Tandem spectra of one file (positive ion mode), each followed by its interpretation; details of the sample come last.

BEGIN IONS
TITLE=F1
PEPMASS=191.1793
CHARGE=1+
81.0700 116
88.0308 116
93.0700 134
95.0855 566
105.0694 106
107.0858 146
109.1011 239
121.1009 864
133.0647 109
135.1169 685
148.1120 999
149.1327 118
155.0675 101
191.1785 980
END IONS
Ion formula C14H23+; adduct and structure open. Confidence 1.00. Eluted at 7.0 min.
Fragment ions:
81.0700 C6H9+
93.0700 C7H9+
95.0855 C7H11+
105.0694 C8H9+
107.0858 C8H11+
109.1011 C8H13+
121.1009 C9H13+
135.1169 C10H15+
149.1327 C11H17+
191.1785 C14H23+ precursor

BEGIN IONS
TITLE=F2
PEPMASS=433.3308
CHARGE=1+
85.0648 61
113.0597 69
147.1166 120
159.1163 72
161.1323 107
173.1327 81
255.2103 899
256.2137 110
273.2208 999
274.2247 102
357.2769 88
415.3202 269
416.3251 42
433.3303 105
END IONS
Tentatively Barbourgenin, CC1C2C(CC3C4CCC5CC(O)CCC5(C)C4CCC32C)OC12CCC(CO)CO2 or a related isomer (C27H44O4, [M+H]+). Confidence 0.50. Eluted at 6.8 min.
Fragment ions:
85.0648 C5H9O+
113.0597 C6H9O2+
147.1166 C11H15+
159.1163 C12H15+
161.1323 C12H17+
173.1327 C13H17+
255.2103 C19H27+
273.2208 C19H29O+
415.3202 C27H43O3+
433.3303 C27H45O4+ precursor

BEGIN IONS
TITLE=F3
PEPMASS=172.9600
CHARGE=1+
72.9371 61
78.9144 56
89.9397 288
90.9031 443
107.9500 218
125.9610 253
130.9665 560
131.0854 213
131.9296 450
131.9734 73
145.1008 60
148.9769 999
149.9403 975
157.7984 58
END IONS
Likely inorganic or metal-containing ion. Confidence 0.80. Eluted at 6.7 min.

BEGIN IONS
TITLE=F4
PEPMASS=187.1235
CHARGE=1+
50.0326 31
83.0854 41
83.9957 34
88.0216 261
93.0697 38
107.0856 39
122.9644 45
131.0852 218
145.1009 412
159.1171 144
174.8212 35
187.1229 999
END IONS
Ion C12H15N2+, likely [M+H]+ of C12H14N2; structure open. Confidence 0.78. Eluted at 6.7 min.
Fragment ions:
83.0854 C6H11+
93.0697 C7H9+
107.0856 C8H11+
131.0852 C10H11+
145.1009 C11H13+
187.1229 C12H15N2+ precursor

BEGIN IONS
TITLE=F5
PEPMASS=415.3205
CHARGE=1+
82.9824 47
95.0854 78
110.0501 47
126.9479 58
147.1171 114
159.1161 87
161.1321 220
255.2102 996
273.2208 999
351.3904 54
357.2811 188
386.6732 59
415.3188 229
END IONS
Ion C27H43O3+, likely [M+H]+ of C27H42O3; structure open. Confidence 0.77. Eluted at 6.9 min.
Fragment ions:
95.0854 C7H11+
147.1171 C11H15+
159.1161 C12H15+
161.1321 C12H17+
255.2102 C19H27+
273.2208 C19H29O+
415.3188 C27H43O3+ precursor
Possible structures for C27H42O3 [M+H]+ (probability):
CC1COC23OC4CC5C6CCC7CC(O)CCC7(C)C6CCC5(C)C4C2(C)C3C1: 8%
CC1C=CC2(OC1)OC1CC3C4CCC5CC(O)CCC5(C)C4CCC3(C)C1C2C (in silico): 7%
none of these: 85%

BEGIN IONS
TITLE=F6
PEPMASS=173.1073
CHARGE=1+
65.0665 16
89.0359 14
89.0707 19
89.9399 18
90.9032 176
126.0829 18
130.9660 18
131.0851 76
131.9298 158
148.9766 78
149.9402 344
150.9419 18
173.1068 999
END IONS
Likely inorganic or metal-containing ion. This scan alone may not settle the call. Confidence 0.78. Eluted at 7.0 min.

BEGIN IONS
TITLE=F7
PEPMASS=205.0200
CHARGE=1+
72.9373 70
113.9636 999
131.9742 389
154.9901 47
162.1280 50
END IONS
Likely inorganic or metal-containing ion. Confidence 0.80. Eluted at 6.7 min.

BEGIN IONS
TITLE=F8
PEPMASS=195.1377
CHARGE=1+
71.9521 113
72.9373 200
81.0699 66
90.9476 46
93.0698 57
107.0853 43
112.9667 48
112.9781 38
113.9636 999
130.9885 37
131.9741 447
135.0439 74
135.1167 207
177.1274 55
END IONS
Ion C12H19O2+, likely [M+H]+ of C12H18O2; structure open. Some main peaks are unassigned, so the spectrum may be mixed. Eluted at 6.7 min.

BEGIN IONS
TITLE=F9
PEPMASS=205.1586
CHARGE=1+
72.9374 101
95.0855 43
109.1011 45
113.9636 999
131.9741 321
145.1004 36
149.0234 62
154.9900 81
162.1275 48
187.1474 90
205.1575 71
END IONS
Ion formula C14H21O+; adduct and structure open. Some main peaks are unassigned, so the spectrum may be mixed. Eluted at 6.8 min.

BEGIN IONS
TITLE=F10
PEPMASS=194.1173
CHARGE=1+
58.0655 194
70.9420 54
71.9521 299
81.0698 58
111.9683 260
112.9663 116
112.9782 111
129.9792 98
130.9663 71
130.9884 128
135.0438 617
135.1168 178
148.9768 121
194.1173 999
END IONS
Ion C11H16NO2+, likely [M]+ of C11H16NO2; structure open. Eluted at 6.8 min.

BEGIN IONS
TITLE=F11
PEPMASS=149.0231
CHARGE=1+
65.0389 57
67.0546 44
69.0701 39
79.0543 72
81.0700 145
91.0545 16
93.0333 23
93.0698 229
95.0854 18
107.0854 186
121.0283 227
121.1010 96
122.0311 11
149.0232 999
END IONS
Ion formula C8H5O3+; adduct and structure open. Eluted at 6.7 min.

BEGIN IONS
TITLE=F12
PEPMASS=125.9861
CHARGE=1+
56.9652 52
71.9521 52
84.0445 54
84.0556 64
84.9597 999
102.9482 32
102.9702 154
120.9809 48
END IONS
Likely calcium adduct ion: CaC3H4NO2+. Confidence 0.65. Eluted at 6.8 min.

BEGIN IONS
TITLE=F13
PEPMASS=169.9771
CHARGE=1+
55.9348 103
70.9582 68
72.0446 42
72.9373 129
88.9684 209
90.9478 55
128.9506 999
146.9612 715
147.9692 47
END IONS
Likely inorganic or metal-containing ion. Confidence 0.80. Eluted at 6.9 min.

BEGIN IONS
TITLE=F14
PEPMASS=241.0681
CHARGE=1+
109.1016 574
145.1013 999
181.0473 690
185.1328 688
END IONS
Tentative composition C9H14NaO6+. Eluted at 6.7 min.

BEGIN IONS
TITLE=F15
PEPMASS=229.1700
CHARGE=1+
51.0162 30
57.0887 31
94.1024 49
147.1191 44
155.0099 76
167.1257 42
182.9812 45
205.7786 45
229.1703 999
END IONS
Tentative composition C15H21N2+. This scan alone may not settle the call. Eluted at 6.7 min.

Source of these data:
Organism or sample type: Rattus
MS platform: Q Exactive
Preparation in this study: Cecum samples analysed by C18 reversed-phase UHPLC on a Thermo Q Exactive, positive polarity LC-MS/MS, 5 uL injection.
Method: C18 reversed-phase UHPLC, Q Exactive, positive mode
Material: cecum
Dataset: SEED - Rat Cecum
Keywords: SEED, CMI, rat, cecum
